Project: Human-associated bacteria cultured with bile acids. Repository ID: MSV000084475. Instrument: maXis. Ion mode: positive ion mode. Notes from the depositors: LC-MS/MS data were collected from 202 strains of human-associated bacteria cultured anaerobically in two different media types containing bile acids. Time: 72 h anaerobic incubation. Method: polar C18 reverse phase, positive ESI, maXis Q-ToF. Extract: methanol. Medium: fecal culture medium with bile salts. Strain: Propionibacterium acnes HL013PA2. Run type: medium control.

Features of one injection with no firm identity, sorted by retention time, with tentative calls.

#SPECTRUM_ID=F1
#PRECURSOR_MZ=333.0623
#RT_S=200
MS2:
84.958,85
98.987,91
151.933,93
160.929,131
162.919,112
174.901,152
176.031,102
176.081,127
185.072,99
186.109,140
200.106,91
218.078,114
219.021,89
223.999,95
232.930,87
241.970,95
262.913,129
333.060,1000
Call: The ion is C12H14N4NaO4S+. Another ion of the same compound would help confirm this.

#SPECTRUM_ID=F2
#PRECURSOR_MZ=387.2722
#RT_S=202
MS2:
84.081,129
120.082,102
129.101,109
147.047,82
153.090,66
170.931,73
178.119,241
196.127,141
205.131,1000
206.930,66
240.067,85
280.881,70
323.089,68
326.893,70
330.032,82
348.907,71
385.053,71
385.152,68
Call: The ion is C20H36N4NaO2+. This scan alone may not settle the call. (p = 0.91).
Peaks:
205.131 = C10H18N2NaO+
153.090 = C9H13O2+
84.081 = C5H10N+

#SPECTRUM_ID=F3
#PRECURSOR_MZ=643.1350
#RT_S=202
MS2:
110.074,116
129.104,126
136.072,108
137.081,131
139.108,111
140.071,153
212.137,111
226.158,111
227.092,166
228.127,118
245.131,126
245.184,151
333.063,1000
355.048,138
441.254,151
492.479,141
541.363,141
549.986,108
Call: Best ion formula, uncertain: C24H28N8NaO8S2+. This scan alone may not settle the call. (p = 0.76).
Peaks:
245.184 = C8H21N8O+
228.127 = C9H18N5S+
226.158 = C16H20N+
212.137 = C8H19N3NaO2+
140.071 = C7H10NO2+
137.081 = C5H13O4+
136.072 = C3H10N3O3+

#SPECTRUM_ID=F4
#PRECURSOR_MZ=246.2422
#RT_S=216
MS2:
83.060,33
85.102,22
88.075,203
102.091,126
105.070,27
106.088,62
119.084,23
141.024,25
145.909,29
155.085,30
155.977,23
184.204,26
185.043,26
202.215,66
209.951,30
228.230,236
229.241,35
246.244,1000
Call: The ion is C14H32NO2+. This scan alone may not settle the call.

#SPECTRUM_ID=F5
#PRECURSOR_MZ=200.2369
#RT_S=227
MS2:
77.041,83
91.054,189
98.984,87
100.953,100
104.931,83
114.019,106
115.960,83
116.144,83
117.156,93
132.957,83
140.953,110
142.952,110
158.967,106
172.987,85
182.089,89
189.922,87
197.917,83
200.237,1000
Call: Best ion formula, uncertain: C13H30N+.

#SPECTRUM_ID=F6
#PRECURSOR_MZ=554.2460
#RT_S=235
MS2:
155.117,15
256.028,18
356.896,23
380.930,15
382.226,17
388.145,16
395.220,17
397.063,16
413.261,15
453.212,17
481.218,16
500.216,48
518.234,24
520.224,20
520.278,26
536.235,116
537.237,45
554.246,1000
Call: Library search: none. No confident formula. Losses from the precursor: H2O to 536.235, 3 H2O to 500.216.

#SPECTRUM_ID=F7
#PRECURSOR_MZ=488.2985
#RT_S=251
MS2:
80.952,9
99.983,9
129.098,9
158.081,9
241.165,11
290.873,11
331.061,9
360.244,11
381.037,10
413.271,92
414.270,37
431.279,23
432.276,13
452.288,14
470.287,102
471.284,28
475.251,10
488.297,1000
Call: [M+Na]+ of C26H43NO6; probably glycocholic acid, CC(CCC(=O)NCC(=O)O)C1CCC2C3C(O)CC4CC(O)CCC4(C)C3CC(O)C12C or a near isomer.

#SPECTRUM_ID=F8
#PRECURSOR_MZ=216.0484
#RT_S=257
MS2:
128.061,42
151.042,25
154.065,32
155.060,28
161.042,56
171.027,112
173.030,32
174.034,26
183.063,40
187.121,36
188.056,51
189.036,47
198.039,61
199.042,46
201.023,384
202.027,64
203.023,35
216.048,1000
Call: Best ion formula, uncertain: C12H10NOS+. This scan alone may not settle the call. (p = 0.83).
Structure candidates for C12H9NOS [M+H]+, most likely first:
10H-phenothiazine 5-oxide, O=S1c2ccccc2Nc2ccccc21 (18%)
other (82%)
Peaks:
216.048 = C12H10NOS+ precursor
201.023 = C11H7NOS+•
189.036 = C11H9OS+ (HCN lost)
171.027 = C11H7S+ (CH3NO lost)
161.042 = C10H9S+ (C2HNO lost)
154.065 = C11H8N+ (CH2OS lost)
128.061 = C10H8+•

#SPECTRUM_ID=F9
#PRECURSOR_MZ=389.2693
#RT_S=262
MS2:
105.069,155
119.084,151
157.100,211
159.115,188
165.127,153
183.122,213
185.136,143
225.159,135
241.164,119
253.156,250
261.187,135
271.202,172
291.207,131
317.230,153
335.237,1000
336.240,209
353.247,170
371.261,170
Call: The ion is C24H37O4+. Some main peaks are unassigned, so the spectrum may be mixed.

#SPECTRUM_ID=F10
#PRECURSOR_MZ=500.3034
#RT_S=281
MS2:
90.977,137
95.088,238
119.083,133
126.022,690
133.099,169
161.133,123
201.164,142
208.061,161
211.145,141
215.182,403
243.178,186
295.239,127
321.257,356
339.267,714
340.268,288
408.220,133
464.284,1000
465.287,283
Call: [M+H]+ of C26H45NO6S; a weak lead is Taurodeoxycholic acid, CC(CCC(=O)NCCS(=O)(=O)O)C1CCC2C3CCC4CC(O)CCC4(C)C3CC(O)C12C or something close to it. Likely class: Steroids and steroid derivatives. (p = 0.56).
Structure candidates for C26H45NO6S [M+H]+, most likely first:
Taurodeoxycholic acid, CC(CCC(=O)NCCS(=O)(=O)O)C1CCC2C3CCC4CC(O)CCC4(C)C3CC(O)C12C (26%)
Taurochenodeoxycholic acid, CC(CCC(=O)NCCS(=O)(=O)O)C1CCC2C3C(O)CC4CC(O)CCC4(C)C3CCC12C (12%)
CC(CCC(=O)NCCS(=O)(=O)O)C1CCC2C1C(C)CC1C2C(O)CC2CC(O)CCC21C (10%)
other (52%)
Peaks:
464.284 = C26H42NO4S+ (2 H2O lost)
339.267 = C24H35O+
321.257 = C24H33+
243.178 = C14H27OS+
215.182 = C13H27S+
208.061 = C10H10NO4+
201.164 = C15H21+
126.022 = C2H8NO3S+

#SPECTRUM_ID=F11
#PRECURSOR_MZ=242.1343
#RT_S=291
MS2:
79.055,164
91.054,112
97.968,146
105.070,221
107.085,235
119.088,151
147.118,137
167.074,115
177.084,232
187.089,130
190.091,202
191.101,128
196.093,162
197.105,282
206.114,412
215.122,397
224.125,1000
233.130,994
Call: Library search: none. No confident formula. Losses from the precursor: 2 H2O to 206.114, C2H6O to 196.093.

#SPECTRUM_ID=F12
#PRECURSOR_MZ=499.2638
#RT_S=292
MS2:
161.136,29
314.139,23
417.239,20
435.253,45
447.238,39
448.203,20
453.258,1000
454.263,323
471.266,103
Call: Best ion formula, uncertain: C27H40NaO7+. This scan alone may not settle the call. (p = 0.77).
Peaks:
453.258 = C26H38NaO5+ (CH2O2 lost)

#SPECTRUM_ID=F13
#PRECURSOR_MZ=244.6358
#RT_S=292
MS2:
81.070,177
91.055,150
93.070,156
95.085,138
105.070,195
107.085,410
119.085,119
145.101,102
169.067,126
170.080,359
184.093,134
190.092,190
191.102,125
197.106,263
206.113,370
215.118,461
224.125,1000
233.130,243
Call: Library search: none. No confident formula.

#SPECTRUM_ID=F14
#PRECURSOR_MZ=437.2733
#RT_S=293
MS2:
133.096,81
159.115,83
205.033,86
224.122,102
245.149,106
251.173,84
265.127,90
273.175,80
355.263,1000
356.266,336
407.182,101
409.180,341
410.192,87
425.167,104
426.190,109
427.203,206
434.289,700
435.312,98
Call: Best ion formula, uncertain: C25H41O4S+. This scan alone may not settle the call. Some main peaks are unassigned, so the spectrum may be mixed.

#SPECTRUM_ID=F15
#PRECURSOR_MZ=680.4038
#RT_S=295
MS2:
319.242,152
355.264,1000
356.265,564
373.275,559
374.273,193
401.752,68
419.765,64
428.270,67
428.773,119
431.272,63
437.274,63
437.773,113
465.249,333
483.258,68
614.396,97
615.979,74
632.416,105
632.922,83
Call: Best ion formula, uncertain: C36H58NO11+. This scan alone may not settle the call. (p = 0.78).
Peaks:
483.258 = C25H39O9+
465.249 = C25H37O8+
437.274 = C21H41O9+
373.275 = C27H35N+•
355.264 = C24H35O2+
319.242 = C24H31+

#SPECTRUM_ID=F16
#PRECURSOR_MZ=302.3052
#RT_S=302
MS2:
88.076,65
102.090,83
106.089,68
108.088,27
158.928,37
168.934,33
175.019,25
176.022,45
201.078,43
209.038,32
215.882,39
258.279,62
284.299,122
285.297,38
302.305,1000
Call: C18H40NO2+; most likely C18H39NO2 as [M+H]+. No structure assigned.

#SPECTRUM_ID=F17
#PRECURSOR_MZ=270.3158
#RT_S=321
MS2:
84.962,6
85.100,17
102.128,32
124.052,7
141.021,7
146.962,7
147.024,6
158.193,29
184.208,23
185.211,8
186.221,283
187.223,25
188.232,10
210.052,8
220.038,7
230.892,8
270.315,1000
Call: The ion is C18H40N+. This scan alone may not settle the call. (p = 0.97).
Peaks:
270.315 = C18H40N+ precursor
186.221 = C12H28N+ (C6H12 lost)
102.128 = C6H16N+
85.100 = C6H13+

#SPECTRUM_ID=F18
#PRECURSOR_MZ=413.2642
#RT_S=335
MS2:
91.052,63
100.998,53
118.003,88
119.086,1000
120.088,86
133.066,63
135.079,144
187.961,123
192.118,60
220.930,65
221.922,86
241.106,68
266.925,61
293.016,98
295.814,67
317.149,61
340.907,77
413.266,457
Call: [M+Na]+ of C24H38O4; a weak lead is 7alpha-hydroxy-3-oxo-5beta-cholan-24-oate, CC(CCC(=O)O)C1CCC2C3C(O)CC4CC(=O)CCC4(C)C3CCC12C or something close to it. This scan alone may not settle the call. (p = 0.52).
Structure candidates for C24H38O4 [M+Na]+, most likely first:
7alpha-hydroxy-3-oxo-5beta-cholan-24-oate, CC(CCC(=O)O)C1CCC2C3C(O)CC4CC(=O)CCC4(C)C3CCC12C (19%)
CC(CCC(=O)O)C1CCC2C3CC(=O)C4CC(O)CCC4(C)C3CCC12C (12%)
Apocholic acid, CC(CCC(=O)O)C1CCC2=C3CCC4CC(O)CCC4(C)C3CC(O)C21C (10%)
3beta-Hydroxy-11-oxo-5beta-cholan-24-oic Acid, CC(CCC(=O)O)C1CCC2C3CCC4CC(O)CCC4(C)C3C(=O)CC12C (5%)
other (54%)
Peaks:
413.266 = C24H38NaO4+ precursor
135.079 = C7H12NaO+
119.086 = C9H11+

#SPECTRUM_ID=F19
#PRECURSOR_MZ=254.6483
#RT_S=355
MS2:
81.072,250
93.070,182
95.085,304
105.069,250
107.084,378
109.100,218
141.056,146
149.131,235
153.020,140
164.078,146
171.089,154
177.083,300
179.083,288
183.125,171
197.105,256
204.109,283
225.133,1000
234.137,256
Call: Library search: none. No confident formula.

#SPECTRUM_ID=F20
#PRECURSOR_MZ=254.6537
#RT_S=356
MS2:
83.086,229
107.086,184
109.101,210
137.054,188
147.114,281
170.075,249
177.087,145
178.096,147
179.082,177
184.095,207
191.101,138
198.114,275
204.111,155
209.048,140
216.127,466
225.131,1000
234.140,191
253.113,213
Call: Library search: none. No confident formula.

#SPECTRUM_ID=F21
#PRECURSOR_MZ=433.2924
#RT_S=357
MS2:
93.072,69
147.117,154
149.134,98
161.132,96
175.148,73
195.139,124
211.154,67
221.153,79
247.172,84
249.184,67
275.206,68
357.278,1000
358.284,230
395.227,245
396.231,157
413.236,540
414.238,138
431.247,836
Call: The ion is C24H42NaO5+. Another ion of the same compound would help confirm this.

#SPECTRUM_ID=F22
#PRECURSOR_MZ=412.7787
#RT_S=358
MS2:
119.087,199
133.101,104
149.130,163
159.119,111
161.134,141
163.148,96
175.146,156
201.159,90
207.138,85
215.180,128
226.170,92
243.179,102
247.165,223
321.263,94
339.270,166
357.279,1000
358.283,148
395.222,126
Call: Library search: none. No confident formula. Fragments with one fitting formula: 163.148 C12H19+, 133.101 C10H13+.

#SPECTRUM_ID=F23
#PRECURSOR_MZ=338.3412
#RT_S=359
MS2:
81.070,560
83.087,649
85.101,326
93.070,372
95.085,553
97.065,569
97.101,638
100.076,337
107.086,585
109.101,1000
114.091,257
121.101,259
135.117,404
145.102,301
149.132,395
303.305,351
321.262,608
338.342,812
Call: Probably FA 22:1 amide, C22H43NO, as [M+H]+. (p = 0.82).
Peaks:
338.342 = C22H44NO+ precursor
303.305 = C22H39+ (H2O + NH3 lost)
149.132 = C11H17+
135.117 = C10H15+
121.101 = C9H13+
114.091 = C6H12NO+
109.101 = C8H13+
100.076 = C5H10NO+
97.101 = C7H13+
97.065 = C6H9O+
95.085 = C7H11+
93.070 = C7H9+
85.101 = C6H13+
81.070 = C6H9+

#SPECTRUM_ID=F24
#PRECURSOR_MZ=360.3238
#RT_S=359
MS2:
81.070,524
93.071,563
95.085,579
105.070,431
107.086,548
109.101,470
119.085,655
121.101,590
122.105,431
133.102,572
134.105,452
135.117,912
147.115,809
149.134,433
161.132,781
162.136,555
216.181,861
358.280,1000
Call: Best ion formula, uncertain: C24H42NO+. This scan alone may not settle the call. Some main peaks are unassigned, so the spectrum may be mixed.

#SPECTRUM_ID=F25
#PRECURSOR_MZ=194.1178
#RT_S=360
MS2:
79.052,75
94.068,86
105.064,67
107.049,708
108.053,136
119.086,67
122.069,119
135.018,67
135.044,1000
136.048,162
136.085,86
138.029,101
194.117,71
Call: The ion is C11H16NO2+. This scan alone may not settle the call. (p = 0.97).
Peaks:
194.117 = C11H16NO2+ precursor
135.044 = C8H7O2+ (C3H9N lost)
107.049 = C7H7O+ (C4H9NO lost)
